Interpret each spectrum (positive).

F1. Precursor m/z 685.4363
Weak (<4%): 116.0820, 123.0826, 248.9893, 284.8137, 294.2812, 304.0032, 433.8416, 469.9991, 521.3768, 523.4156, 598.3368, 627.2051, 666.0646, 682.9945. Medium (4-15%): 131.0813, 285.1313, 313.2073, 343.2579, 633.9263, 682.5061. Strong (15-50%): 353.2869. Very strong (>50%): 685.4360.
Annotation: The ion is C42H63NaO4P+. This ion alone may not settle the call. Elutes at 11.6 min.

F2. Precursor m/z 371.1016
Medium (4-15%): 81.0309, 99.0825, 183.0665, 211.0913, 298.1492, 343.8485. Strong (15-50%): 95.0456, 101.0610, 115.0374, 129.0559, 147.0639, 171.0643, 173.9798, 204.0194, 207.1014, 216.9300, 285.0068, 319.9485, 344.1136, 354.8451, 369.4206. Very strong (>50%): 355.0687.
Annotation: Unknown. Elutes at 11.8 min.

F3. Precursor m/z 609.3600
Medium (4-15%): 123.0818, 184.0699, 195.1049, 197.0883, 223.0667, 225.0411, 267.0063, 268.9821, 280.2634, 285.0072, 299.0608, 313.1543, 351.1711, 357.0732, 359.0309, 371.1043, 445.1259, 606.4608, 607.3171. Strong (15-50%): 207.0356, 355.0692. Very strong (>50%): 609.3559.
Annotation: Reads as siloxane background ion. This scan alone may not settle the call. Elutes at 11.7 min.

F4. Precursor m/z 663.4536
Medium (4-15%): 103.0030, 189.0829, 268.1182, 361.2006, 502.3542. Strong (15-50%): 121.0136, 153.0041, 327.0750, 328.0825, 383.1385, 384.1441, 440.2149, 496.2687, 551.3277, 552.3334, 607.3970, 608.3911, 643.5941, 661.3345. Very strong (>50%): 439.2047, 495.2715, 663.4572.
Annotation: [M+H]+ of C42H63O4P; a weak lead is Tris(2,4-di-tert-butylphenyl)phosphate, CC(C)(C)c1ccc(OP(=O)(Oc2ccc(C(C)(C)C)cc2C(C)(C)C)Oc2ccc(C(C)(C)C)cc2C(C)(C)C)c(C(C)(C)C)c1 or something close to it. Elutes at 11.6 min.

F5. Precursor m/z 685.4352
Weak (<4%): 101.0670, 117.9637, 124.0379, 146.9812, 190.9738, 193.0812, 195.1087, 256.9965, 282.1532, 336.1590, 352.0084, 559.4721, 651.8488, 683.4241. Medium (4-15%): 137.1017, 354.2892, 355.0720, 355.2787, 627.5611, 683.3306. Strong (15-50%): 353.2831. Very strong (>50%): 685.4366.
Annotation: Ion formula probably C42H63NaO4P+. This ion alone may not settle the call. Elutes at 11.6 min.

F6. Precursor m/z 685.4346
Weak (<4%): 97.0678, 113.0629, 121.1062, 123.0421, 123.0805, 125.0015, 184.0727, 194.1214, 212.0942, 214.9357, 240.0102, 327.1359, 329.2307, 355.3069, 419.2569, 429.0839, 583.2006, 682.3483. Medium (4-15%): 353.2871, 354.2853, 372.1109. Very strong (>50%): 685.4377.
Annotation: Ion formula probably C42H63NaO4P+. This ion alone may not settle the call. Elutes at 11.6 min.

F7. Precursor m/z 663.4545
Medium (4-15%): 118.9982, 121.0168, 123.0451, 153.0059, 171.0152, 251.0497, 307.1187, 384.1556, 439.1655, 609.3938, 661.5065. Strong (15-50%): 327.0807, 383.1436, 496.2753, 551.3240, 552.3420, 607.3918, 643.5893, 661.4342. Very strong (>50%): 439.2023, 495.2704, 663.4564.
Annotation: [M+H]+ of C42H63O4P; a weak lead is Tris(2,4-di-tert-butylphenyl)phosphate, CC(C)(C)c1ccc(OP(=O)(Oc2ccc(C(C)(C)C)cc2C(C)(C)C)Oc2ccc(C(C)(C)C)cc2C(C)(C)C)c(C(C)(C)C)c1 or something close to it. Elutes at 11.7 min.

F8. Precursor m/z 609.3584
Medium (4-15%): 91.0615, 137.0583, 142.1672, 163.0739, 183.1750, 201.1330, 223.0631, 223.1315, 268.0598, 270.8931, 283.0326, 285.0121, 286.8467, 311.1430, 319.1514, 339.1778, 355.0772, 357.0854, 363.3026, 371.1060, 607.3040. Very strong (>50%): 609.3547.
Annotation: Reads as siloxane background ion. This scan alone may not settle the call. Elutes at 11.7 min.

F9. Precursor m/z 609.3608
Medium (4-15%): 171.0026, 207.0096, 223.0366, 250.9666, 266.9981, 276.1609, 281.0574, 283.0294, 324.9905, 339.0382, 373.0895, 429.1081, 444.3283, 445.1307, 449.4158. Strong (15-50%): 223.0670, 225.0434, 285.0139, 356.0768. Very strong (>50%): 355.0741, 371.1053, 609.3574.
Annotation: Reads as siloxane background ion. This scan alone may not settle the call. Elutes at 11.7 min.

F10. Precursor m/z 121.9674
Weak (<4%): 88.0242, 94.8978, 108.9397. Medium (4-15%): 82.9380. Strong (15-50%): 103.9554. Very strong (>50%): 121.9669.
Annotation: Reads as inorganic or metal-containing ion. Elutes at 11.6 min.

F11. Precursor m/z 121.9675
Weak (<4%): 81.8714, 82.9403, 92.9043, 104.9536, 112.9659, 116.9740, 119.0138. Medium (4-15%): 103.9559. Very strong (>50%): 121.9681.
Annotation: Reads as inorganic or metal-containing ion. Elutes at 11.6 min.

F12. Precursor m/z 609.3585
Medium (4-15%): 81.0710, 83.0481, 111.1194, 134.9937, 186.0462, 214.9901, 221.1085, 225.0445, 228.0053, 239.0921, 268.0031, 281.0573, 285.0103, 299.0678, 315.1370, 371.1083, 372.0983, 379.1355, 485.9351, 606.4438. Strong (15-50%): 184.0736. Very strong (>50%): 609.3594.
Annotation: Reads as siloxane background ion. This scan alone may not settle the call. Elutes at 11.8 min.

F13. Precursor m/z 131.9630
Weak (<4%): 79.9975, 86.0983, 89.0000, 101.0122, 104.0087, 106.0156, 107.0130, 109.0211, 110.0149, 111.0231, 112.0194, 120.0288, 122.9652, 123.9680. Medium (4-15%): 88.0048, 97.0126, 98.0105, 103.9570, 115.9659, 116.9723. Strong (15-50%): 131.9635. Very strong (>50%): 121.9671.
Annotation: Reads as inorganic or metal-containing ion. Elutes at 11.8 min.

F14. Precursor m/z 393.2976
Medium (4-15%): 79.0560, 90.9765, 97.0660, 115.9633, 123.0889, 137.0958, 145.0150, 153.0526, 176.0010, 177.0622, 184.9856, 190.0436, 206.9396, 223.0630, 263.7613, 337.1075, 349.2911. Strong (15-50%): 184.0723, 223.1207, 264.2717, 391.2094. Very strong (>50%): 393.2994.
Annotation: Unassigned. Elutes at 11.9 min.

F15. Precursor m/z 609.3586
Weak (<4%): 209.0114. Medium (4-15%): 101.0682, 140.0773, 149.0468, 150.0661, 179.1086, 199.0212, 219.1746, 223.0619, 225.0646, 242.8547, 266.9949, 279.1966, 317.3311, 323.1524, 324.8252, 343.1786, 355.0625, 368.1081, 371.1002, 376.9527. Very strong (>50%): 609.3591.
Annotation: Reads as siloxane background ion. This scan alone may not settle the call. Elutes at 11.6 min.

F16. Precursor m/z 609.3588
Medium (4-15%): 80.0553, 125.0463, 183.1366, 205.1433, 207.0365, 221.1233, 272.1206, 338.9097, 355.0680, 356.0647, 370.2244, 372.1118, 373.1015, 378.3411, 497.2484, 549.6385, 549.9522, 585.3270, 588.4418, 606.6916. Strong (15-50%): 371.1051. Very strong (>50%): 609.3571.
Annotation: Reads as siloxane background ion. This scan alone may not settle the call. Elutes at 11.8 min.

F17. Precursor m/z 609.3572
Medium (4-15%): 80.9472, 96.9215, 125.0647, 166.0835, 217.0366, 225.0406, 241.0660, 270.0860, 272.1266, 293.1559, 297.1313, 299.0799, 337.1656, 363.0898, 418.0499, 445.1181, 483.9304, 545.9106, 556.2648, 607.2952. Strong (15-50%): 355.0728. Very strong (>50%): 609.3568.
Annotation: Reads as siloxane background ion. This scan alone may not settle the call. Elutes at 11.6 min.

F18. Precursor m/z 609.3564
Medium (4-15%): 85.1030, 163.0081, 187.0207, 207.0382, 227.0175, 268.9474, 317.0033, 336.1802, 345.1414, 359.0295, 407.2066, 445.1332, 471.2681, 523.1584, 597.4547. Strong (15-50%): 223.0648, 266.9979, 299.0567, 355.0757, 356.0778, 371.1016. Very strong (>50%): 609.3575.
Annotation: Reads as siloxane background ion. This scan alone may not settle the call. Elutes at 11.8 min.

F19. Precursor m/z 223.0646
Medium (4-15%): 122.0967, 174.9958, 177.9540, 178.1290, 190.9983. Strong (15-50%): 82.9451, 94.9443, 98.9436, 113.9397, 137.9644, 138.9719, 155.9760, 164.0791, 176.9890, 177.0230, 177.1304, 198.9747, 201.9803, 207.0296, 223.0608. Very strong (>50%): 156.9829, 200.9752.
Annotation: Neutral losses: C2H6O to 177.0230. Elutes at 11.7 min.

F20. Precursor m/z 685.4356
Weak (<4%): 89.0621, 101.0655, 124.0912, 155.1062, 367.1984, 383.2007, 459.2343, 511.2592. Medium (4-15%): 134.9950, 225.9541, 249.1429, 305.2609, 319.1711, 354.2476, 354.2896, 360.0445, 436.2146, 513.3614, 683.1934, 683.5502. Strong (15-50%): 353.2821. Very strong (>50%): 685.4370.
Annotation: Ion formula probably C42H63NaO4P+. This ion alone may not settle the call. Elutes at 11.6 min.

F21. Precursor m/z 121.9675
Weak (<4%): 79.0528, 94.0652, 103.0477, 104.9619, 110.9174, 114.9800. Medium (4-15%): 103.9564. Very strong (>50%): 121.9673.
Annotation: Reads as inorganic or metal-containing ion. Elutes at 11.6 min.

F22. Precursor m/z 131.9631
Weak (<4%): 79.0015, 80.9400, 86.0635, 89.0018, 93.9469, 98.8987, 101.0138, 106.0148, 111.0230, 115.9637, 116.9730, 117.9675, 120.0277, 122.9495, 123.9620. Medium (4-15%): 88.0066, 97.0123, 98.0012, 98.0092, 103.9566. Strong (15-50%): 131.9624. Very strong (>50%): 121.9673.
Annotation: Reads as inorganic or metal-containing ion. Elutes at 11.8 min.

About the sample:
Sample origin: Mus musculus
Acquired on: maXis 4G
Dose: 10x dilution
Setting: germ-free
Extract: methanol
Material: peripheral blood plasma
Data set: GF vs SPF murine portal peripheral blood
